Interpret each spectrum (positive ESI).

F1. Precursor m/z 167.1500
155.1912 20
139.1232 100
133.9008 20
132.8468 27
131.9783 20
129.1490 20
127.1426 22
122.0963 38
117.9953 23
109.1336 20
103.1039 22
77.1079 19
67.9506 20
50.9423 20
No confident match or formula. RT = 74.0 min

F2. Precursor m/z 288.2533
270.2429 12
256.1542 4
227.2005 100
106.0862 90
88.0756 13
Likely Lauryl diethanolamide, CCCCCCCCCCCC(=O)N(CCO)CCO or a close isomer (C16H33NO3, [M+H]+). Class: Fatty Acyls. RT = 74.2 min.
Possible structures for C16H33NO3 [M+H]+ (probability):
- Lauryl diethanolamide, CCCCCCCCCCCC(=O)N(CCO)CCO, p=0.43
- other, p=0.57
Peaks:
- m/z 270.2429 C16H32NO2+ loss of H2O
- m/z 227.2005 C14H27O2+ loss of C2H7NO
- m/z 106.0862 C4H12NO2+
- m/z 88.0756 C4H10NO+

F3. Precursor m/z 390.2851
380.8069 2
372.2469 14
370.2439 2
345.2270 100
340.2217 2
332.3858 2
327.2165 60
Formula candidates: C20H40NO6+, score 0.33. Losses from the precursor: C2H7N to 345.2270. RT = 74.3 min

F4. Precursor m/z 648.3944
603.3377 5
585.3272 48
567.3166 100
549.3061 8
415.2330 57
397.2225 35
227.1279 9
Formula candidates: C32H58NO12+, score 0.22. RT = 74.7 min

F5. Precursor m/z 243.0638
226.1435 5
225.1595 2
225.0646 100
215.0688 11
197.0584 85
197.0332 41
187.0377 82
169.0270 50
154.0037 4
Losses from the precursor: CO to 215.0688, CH2O2 to 197.0584. RT = 74.8 min

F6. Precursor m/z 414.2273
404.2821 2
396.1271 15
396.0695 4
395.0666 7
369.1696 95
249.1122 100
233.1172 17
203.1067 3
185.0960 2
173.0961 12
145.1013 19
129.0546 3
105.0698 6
Formula candidates: C24H32NO5+, score 0.40. Losses from the precursor: C2H7N to 369.1696. Low-mass fragments fit 145.1013 C11H13+, 105.0698 C8H9+. RT = 74.9 min

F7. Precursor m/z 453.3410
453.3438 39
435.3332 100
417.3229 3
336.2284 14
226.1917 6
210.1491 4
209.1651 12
Tentatively O=C1CCCCC(=O)NCCCCCCNC(=O)CCCCC(=O)NCCCCCCN1 (C24H44N4O4, [M+H]+). Class: Lactams. RT = 75.0 min.
Possible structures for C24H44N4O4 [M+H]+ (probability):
- O=C1CCCCC(=O)NCCCCCCNC(=O)CCCCC(=O)NCCCCCCN1, p=0.64
- O=C1CCCCCNC(=O)CCCCCNC(=O)CCCCCNC(=O)CCCCCN1, p=0.08
- other, p=0.28
Peaks:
- m/z 453.3438 C24H45N4O4+ precursor
- m/z 435.3332 C24H43N4O3+ loss of H2O
- m/z 336.2284 C18H30N3O3+
- m/z 226.1917 C12H24N3O+
- m/z 209.1651 C12H21N2O+

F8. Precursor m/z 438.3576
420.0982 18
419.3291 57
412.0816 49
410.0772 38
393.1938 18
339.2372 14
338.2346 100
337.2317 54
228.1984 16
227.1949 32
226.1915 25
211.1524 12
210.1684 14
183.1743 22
Tentative composition C26H48NO4+. This scan alone may not settle the call. Some main peaks are unassigned, so the spectrum may be mixed. RT = 75.3 min

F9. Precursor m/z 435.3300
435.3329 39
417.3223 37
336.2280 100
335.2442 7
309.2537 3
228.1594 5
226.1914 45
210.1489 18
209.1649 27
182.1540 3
Formula candidates: C24H43N4O3+, score 0.57. Top candidate: [M+H]+ of C24H42N4O3. Under C24H43N4O3+: peaks explained: 417.3223 C24H41N4O2+, 336.2280 C18H30N3O3+, 335.2442 C18H31N4O2+, 228.1594 C12H22NO3+, 226.1914 C12H24N3O+, 210.1489 C12H20NO2+, 209.1649 C12H21N2O+. RT = 76.5 min

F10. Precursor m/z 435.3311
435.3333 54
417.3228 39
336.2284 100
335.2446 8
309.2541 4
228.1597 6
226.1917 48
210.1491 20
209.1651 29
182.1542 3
Tentative composition C24H43N4O3+. This ion alone may not settle the call. RT = 77.1 min.
Peaks:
- m/z 435.3333 C24H43N4O3+ precursor
- m/z 417.3228 C24H41N4O2+ loss of H2O
- m/z 336.2284 C18H30N3O3+ loss of C6H13N
- m/z 335.2446 C18H31N4O2+
- m/z 228.1597 C12H22NO3+
- m/z 226.1917 C12H24N3O+
- m/z 210.1491 C12H20NO2+
- m/z 209.1651 C12H21N2O+

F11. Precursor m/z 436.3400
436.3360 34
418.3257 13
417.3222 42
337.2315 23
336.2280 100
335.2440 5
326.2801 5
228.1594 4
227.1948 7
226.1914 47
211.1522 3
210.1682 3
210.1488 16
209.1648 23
Formula candidates: C26H46NO4+, score 0.76. Top candidate: [M+H]+ of C26H45NO4. RT = 77.8 min

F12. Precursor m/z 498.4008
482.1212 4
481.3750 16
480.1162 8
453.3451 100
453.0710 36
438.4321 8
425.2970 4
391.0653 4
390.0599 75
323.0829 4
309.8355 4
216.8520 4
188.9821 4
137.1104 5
Losses from the precursor: NH3 to 481.3750, C2H7N to 453.3451. RT = 78.4 min

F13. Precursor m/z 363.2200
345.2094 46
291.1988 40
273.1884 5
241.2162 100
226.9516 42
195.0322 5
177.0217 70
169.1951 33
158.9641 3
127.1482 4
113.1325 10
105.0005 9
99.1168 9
Formula candidates: C18H35O5S+, score 0.38. Losses from the precursor: H2O to 345.2094. Low-mass fragments fit 169.1951 C12H25+, 113.1325 C8H17+, 99.1168 C7H15+. RT = 78.7 min

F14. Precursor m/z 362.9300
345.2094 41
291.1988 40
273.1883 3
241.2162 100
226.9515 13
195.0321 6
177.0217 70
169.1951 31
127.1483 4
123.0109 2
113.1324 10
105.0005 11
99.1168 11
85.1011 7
Low-mass fragments fit 113.1324 C8H17+, 99.1168 C7H15+, 85.1011 C6H13+. RT = 78.8 min

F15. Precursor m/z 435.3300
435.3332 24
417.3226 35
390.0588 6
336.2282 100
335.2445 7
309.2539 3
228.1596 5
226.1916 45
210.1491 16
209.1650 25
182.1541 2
Formula candidates: C23H47O7+, score 0.75. Top candidate: [M+H]+ of C23H46O7. Under C23H47O7+: assigned ions: 417.3226 C23H45O6+, 335.2445 C17H35O6+. RT = 78.8 min

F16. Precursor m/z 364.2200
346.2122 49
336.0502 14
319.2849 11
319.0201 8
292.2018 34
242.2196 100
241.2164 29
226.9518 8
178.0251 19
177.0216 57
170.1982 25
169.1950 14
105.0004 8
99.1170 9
Low-mass fragments fit 169.1950 C12H25+, 99.1170 C7H15+. RT = 78.9 min

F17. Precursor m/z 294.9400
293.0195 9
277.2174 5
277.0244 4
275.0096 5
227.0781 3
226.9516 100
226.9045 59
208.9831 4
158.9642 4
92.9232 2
Reads as inorganic or metal-containing ion. RT = 79.0 min

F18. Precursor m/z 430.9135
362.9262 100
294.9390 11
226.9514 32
Reads as inorganic or metal-containing ion. RT = 79.1 min

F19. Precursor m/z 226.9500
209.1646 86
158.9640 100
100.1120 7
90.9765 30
Reads as inorganic or metal-containing ion. This scan alone may not settle the call. RT = 79.2 min

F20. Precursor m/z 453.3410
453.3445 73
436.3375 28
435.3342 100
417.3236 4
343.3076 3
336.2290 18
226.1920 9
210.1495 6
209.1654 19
Tentatively O=C1CCCCC(=O)NCCCCCCNC(=O)CCCCC(=O)NCCCCCCN1 (C24H44N4O4, [M+H]+). Class: Lactams. RT = 79.2 min.
Possible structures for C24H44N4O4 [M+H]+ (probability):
- O=C1CCCCC(=O)NCCCCCCNC(=O)CCCCC(=O)NCCCCCCN1, p=0.65
- O=C1CCCCCNC(=O)CCCCCNC(=O)CCCCCNC(=O)CCCCCN1, p=0.08
- other, p=0.27
Peaks:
- m/z 453.3445 C24H45N4O4+ precursor
- m/z 435.3342 C24H43N4O3+ loss of H2O
- m/z 417.3236 C24H41N4O2+ loss of 2 H2O
- m/z 336.2290 C18H30N3O3+
- m/z 226.1920 C12H24N3O+
- m/z 210.1495 C12H20NO2+
- m/z 209.1654 C12H21N2O+

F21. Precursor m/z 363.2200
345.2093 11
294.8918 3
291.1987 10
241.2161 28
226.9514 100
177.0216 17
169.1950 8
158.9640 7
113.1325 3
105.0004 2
Losses from the precursor: H2O to 345.2093. Low-mass fragments fit 169.1950 C12H25+. RT = 79.3 min

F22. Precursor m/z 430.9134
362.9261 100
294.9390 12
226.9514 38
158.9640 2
Reads as inorganic or metal-containing ion. RT = 79.7 min

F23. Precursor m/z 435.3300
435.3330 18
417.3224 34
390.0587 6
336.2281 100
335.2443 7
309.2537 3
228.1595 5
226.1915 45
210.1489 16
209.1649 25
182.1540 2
Formula candidates: C24H43N4O3+, score 0.55. Top candidate: [M+H]+ of C24H42N4O3. Under C24H43N4O3+: assigned ions: 417.3224 C24H41N4O2+, 336.2281 C18H30N3O3+, 335.2443 C18H31N4O2+, 228.1595 C12H22NO3+, 226.1915 C12H24N3O+, 210.1489 C12H20NO2+, 209.1649 C12H21N2O+. RT = 79.8 min

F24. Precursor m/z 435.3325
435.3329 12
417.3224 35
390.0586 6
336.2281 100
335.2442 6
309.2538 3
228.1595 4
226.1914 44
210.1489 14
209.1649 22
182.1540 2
Tentative composition C24H43N4O3+. This ion alone may not settle the call. RT = 80.3 min.
Peaks:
- m/z 435.3329 C24H43N4O3+ precursor
- m/z 417.3224 C24H41N4O2+ loss of H2O
- m/z 336.2281 C18H30N3O3+ loss of C6H13N
- m/z 335.2442 C18H31N4O2+
- m/z 228.1595 C12H22NO3+
- m/z 226.1914 C12H24N3O+
- m/z 210.1489 C12H20NO2+
- m/z 209.1649 C12H21N2O+

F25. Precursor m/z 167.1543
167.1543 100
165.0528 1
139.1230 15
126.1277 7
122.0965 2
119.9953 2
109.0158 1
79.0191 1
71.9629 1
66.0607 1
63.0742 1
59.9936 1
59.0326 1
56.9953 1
Tentative composition C10H19N2+. RT = 81.3 min.
Peaks:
- m/z 167.1543 C10H19N2+ precursor
- m/z 139.1230 C8H15N2+ loss of C2H4
- m/z 126.1277 C8H16N+ loss of C2H3N
- m/z 122.0965 C8H12N+ loss of C2H7N

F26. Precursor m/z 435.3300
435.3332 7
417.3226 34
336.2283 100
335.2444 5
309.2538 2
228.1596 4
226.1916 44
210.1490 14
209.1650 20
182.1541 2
Formula candidates: C23H47O7+, score 0.69; C24H43N4O3+, score 0.08. Top candidate: [M+H]+ of C23H46O7. Under C23H47O7+: peaks explained: 417.3226 C23H45O6+, 335.2444 C17H35O6+. RT = 81.6 min

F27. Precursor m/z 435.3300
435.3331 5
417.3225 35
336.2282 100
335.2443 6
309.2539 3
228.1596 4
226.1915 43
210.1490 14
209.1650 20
Formula candidates: C23H47O7+, score 0.78; C24H43N4O3+, score 0.08. Top candidate: [M+H]+ of C23H46O7. Under C23H47O7+: assigned ions: 417.3225 C23H45O6+, 335.2443 C17H35O6+. RT = 82.2 min

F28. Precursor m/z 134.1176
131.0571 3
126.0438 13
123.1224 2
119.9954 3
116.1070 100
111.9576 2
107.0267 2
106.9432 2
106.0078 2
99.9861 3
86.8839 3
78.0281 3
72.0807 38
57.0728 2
Formula candidates: C6H16NO2+, score 0.69. Top candidate: [M+H]+ of C6H15NO2. Under C6H16NO2+: main product ions: 116.1070 C6H14NO+, 72.0807 C4H10N+. Losses from the precursor: H2O to 116.1070. RT = 82.3 min

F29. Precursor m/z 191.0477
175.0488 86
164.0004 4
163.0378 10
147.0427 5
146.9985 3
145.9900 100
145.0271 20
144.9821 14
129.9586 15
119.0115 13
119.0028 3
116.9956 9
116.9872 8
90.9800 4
Reads as metal adduct ion. RT = 82.4 min

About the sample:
Source given for the study: environmental samples
MS platform: LTQ Orbitrap Velos Pro
Preparation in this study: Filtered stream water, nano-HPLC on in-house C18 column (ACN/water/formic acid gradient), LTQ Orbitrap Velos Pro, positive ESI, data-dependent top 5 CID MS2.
Time: day 7
Setting: Laurel stream
Treatment: DBNPA biocide
Health: hydraulic fracturing impacted
Microcosm type: abiotic
Material: stream water
Project: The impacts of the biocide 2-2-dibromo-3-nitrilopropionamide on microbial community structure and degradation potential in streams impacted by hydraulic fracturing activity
Tags: DBNPA, small molecule, bromine, stream water, fracking, metabolite
Accession: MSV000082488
